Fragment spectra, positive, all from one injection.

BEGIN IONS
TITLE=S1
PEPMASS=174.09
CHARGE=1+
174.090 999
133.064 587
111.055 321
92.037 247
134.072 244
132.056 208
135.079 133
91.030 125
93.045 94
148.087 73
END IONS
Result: Small ions: 134.072 C7H8N3+, 132.056 C7H6N3+. No confident formula. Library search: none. Eluted at 9.2 min.

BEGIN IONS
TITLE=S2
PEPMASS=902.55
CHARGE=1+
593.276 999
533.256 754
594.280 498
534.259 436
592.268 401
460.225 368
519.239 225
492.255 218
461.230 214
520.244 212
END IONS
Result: Tentative composition C55H73N4O7+. What was isolated is the M+1 isotope of that ion. Estimated probability 0.63. Eluted at 9.4 min.

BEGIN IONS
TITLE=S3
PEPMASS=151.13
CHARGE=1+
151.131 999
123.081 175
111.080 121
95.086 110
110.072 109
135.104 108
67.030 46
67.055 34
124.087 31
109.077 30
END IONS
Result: No confident formula. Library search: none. Eluted at 9.4 min.

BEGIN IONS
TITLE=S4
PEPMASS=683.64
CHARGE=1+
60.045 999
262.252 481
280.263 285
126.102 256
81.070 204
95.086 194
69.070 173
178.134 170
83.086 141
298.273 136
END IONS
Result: Small ions: 95.086 C7H11+, 83.086 C6H11+, 81.070 C6H9+, 69.070 C5H9+, 60.045 C2H6NO+. No confident formula. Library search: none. Eluted at 9.5 min.

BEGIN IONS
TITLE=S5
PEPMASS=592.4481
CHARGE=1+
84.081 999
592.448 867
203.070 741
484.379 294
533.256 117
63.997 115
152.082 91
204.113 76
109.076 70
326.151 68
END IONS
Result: Small ions: 152.082 C7H10N3O+, 109.076 C6H9N2+, 84.081 C5H10N+. Commonly read as 84.081 (lysine or pipecolate immonium), though other structures fit. No confident formula. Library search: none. Eluted at 9.2 min.

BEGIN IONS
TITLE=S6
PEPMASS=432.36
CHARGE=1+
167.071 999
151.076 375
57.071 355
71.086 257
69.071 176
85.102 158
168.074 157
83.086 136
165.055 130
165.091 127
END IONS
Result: Small ions: 167.071 C9H11O3+, 165.091 C10H13O2+, 151.076 C9H11O2+, 85.102 C6H13+, 83.086 C6H11+. No confident formula. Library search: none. Eluted at 9.4 min.

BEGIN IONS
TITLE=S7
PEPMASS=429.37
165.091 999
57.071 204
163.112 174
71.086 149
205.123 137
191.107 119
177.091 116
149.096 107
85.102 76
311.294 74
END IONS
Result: Small ions: 163.112 C11H15O+, 149.096 C10H13O+, 85.102 C6H13+, 71.086 C5H11+. No confident formula. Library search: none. Eluted at 9.5 min.

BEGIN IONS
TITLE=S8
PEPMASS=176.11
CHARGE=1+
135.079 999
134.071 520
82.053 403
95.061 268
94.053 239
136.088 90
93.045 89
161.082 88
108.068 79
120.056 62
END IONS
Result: No confident formula. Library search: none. Eluted at 9.2 min.

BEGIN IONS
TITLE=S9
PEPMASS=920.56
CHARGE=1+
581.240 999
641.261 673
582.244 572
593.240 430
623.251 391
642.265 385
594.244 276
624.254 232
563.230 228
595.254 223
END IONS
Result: Tentative composition C55H75N4O8+. What was isolated is the M+1 isotope of that ion. Estimated probability 0.66. Eluted at 9.4 min.

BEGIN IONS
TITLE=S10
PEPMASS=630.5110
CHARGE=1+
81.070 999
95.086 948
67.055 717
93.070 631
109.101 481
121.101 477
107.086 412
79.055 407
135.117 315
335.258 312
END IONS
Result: Small ions: 135.117 C10H15+, 121.101 C9H13+, 109.101 C8H13+, 107.086 C8H11+, 95.086 C7H11+, 93.070 C7H9+, 81.070 C6H9+, 79.055 C6H7+, 67.055 C5H7+. No confident formula. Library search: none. Eluted at 9.2 min.

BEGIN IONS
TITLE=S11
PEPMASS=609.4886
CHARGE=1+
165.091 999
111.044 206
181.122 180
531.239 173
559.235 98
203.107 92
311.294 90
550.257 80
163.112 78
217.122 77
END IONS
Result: Small ions: 163.112 C11H15O+, 111.044 C6H7O2+. No confident formula. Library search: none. Eluted at 9.4 min.

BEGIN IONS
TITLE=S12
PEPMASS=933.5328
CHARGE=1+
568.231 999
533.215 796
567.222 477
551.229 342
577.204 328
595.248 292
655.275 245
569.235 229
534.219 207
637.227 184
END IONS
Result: No confident formula. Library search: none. Eluted at 9.5 min.

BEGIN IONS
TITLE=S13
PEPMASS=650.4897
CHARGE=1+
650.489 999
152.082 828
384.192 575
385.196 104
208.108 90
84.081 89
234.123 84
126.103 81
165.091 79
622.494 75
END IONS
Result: Small ions: 152.082 C7H10N3O+, 84.081 C5H10N+. No confident formula. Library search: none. Eluted at 9.3 min.

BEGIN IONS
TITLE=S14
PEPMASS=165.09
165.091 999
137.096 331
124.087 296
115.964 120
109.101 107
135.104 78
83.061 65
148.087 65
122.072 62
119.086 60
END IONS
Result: Small ions: 148.087 C8H10N3+, 137.096 C9H13O+, 124.087 C6H10N3+, 122.072 C6H8N3+, 119.086 C9H11+, 109.101 C8H13+. No confident formula. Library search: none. Eluted at 9.5 min.

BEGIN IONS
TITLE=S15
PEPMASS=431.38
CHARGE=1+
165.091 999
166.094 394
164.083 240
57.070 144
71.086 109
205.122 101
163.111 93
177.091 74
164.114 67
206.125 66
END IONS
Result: Small ions: 71.086 C5H11+, 57.070 C4H9+. No confident formula. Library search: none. Eluted at 9.6 min.

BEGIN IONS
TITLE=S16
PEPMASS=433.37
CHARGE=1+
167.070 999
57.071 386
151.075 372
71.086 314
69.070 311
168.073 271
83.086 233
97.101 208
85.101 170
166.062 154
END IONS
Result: Small ions: 97.101 C7H13+, 85.101 C6H13+, 83.086 C6H11+, 71.086 C5H11+, 69.070 C5H9+, 57.071 C4H9+. No confident formula. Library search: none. Eluted at 9.4 min.

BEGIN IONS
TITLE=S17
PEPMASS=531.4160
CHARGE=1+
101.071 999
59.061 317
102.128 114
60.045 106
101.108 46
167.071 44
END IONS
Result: Small ions: 102.128 C6H16N+, 101.071 C4H9N2O+. No confident formula. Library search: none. Eluted at 9.3 min.

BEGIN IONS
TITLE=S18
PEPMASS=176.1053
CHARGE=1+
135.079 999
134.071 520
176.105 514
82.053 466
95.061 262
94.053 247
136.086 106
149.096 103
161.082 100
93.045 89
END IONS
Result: Small ions: 161.082 C8H9N4+, 134.071 C7H8N3+. No confident formula. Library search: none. Eluted at 9.5 min.

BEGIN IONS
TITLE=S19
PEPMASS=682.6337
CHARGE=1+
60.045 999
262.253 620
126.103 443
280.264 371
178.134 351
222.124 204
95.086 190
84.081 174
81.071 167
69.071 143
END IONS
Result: Small ions: 95.086 C7H11+, 84.081 C5H10N+, 81.071 C6H9+, 69.071 C5H9+. Commonly read as 84.081 (lysine or pipecolate immonium), though other structures fit. No confident formula. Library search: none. Eluted at 9.5 min.

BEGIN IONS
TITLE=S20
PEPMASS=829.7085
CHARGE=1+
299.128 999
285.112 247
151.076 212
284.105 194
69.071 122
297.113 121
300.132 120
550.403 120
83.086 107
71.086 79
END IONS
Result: Small ions: 83.086 C6H11+, 71.086 C5H11+. No confident formula. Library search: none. Eluted at 9.3 min.

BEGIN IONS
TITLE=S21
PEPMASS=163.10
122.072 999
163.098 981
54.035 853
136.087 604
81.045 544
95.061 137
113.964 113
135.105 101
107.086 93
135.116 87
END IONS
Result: Small ions: 122.072 C6H8N3+, 107.086 C8H11+, 95.061 C5H7N2+, 81.045 C4H5N2+. No confident formula. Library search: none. Eluted at 9.5 min.

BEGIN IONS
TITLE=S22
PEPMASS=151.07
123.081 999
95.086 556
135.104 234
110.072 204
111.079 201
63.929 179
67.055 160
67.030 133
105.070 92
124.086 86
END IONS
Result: No confident formula. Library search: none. Eluted at 9.3 min.

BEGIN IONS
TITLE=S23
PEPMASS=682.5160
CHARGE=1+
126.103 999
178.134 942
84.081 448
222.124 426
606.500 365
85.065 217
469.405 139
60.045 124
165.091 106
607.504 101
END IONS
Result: Small ions: 85.065 C5H9O+, 84.081 C5H10N+, 60.045 C2H6NO+. Commonly read as 84.081 (lysine or pipecolate immonium), though other structures fit. No confident formula. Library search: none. Eluted at 9.3 min.

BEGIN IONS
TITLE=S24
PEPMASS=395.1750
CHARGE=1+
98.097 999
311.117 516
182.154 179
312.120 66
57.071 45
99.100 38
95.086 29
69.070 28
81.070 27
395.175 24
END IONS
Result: Small ions: 98.097 C6H12N+. No confident formula. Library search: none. Eluted at 9.2 min.

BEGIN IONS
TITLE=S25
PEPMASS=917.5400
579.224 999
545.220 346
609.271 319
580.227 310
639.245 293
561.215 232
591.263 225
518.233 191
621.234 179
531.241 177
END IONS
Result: No confident formula. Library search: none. Eluted at 9.4 min.

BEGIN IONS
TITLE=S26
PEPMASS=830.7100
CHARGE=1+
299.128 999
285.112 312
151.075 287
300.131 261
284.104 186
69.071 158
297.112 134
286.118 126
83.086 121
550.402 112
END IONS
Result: Tentative composition C56H93O4+. What was isolated is the M+1 isotope of that ion. Estimated probability 0.69. Eluted at 9.3 min.

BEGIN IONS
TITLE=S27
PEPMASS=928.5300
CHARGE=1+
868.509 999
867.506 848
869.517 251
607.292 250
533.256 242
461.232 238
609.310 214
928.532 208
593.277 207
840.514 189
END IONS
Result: No confident formula. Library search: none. Eluted at 9.4 min.

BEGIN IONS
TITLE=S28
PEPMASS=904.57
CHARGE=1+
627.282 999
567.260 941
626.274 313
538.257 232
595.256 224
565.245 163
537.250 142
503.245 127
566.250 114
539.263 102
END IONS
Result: Tentative composition C55H75N4O7+. What was isolated is the M+1 isotope of that ion. Estimated probability 0.64. Eluted at 9.3 min.

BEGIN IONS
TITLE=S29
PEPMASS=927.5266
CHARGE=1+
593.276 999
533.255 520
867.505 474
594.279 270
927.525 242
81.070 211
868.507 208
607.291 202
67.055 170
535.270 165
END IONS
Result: Small ions: 81.070 C6H9+, 67.055 C5H7+. No confident formula. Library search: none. Eluted at 9.2 min.

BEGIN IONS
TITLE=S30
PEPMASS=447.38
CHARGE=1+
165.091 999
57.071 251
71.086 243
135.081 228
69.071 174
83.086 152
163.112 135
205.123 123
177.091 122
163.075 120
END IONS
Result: Small ions: 163.112 C11H15O+, 135.081 C9H11O+, 83.086 C6H11+, 71.086 C5H11+, 69.071 C5H9+. No confident formula. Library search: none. Eluted at 9.5 min.

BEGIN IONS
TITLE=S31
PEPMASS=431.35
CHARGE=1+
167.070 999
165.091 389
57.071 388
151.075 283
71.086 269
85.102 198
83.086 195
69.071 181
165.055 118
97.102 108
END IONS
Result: Small ions: 97.102 C7H13+, 85.102 C6H13+, 83.086 C6H11+, 71.086 C5H11+, 69.071 C5H9+. No confident formula. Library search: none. Eluted at 9.3 min.

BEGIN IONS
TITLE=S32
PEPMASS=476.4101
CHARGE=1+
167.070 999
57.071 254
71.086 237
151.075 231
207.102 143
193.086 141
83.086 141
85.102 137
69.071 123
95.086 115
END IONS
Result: Small ions: 95.086 C7H11+, 85.102 C6H13+, 83.086 C6H11+, 71.086 C5H11+, 69.071 C5H9+. No confident formula. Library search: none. Eluted at 9.3 min.

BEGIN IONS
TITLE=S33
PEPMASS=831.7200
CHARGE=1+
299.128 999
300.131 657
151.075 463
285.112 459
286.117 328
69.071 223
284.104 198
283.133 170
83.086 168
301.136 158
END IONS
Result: Small ions: 83.086 C6H11+, 69.071 C5H9+. No confident formula. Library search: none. Eluted at 9.3 min.

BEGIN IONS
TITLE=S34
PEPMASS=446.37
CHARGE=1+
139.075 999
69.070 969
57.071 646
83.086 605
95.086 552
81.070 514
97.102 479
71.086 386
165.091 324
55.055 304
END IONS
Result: Tentative composition C29H49O3+. What was isolated is the M+1 isotope of that ion. Estimated probability 0.60. Eluted at 9.2 min.

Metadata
Organism: Euphorbiaceae
MS platform: Q-Exactive Plus
Preparation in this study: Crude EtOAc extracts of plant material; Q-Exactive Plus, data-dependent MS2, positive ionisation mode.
Method: Q-Exactive Plus, ddMS2, positive mode
Setting: New Caledonia
Extract: ethyl acetate
Material: plant crude extract
Study: New Caledonian Euphorbiaceae part1
Tags: euphorbiaceae, new-caledonia
